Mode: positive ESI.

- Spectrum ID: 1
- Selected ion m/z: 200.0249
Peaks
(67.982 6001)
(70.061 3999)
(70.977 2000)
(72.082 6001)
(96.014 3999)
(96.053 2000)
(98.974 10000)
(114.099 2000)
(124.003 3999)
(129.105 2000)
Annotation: Losses from the precursor: C5H8O4 to 67.982. Retention 281 s.

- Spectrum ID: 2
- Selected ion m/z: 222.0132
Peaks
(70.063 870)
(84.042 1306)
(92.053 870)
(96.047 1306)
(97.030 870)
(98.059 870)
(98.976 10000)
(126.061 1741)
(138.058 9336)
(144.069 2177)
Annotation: No confident match or formula. Retention 281 s.

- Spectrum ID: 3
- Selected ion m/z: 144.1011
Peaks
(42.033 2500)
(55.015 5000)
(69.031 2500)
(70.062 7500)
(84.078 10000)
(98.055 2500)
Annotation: The ion is C7H14NO2+. This scan alone may not settle the call. Some main peaks are unassigned, so the spectrum may be mixed. The spectrum may be mixed. Retention 282 s.

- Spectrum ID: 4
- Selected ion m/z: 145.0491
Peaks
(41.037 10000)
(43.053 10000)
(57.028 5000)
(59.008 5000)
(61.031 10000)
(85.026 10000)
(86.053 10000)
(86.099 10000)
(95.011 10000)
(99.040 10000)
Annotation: Ion formula probably C6H9O4+. Some main peaks are unassigned, so the spectrum may be mixed. Retention 282 s.

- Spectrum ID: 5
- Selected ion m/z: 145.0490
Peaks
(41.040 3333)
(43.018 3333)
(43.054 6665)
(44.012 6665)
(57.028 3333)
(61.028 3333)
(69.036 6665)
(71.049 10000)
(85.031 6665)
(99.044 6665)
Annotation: The ion is C6H9O4+. Some main peaks are unassigned, so the spectrum may be mixed. Retention 283 s.

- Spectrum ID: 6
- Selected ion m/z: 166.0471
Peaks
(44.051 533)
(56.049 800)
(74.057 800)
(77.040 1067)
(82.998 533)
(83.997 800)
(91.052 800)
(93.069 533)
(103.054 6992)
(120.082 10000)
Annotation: The ion is C6H9NNaO3+. This ion alone may not settle the call. Some main peaks are unassigned, so the spectrum may be mixed. Retention 283 s.

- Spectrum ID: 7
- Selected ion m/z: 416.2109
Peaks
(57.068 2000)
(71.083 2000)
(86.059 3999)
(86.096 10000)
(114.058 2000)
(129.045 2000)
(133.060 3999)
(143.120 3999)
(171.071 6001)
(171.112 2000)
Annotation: Low-mass fragments fit 86.096 C5H12N+, 86.059 C4H8NO+, 57.068 C4H9+. Retention 283 s.

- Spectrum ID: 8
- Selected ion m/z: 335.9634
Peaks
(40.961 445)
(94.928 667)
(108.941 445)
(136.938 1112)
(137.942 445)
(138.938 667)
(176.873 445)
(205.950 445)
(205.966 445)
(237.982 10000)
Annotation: Reads as inorganic or metal-containing ion. Retention 285 s.

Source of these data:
Species: Homo sapiens
MS platform: ABI Sciex 6600 TripleTOF
Study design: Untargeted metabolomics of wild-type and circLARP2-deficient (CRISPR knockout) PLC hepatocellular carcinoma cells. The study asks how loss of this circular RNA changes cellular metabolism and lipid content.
Material: Cultured cells
Strain: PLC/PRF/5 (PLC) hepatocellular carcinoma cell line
Genotype: wild type
Sample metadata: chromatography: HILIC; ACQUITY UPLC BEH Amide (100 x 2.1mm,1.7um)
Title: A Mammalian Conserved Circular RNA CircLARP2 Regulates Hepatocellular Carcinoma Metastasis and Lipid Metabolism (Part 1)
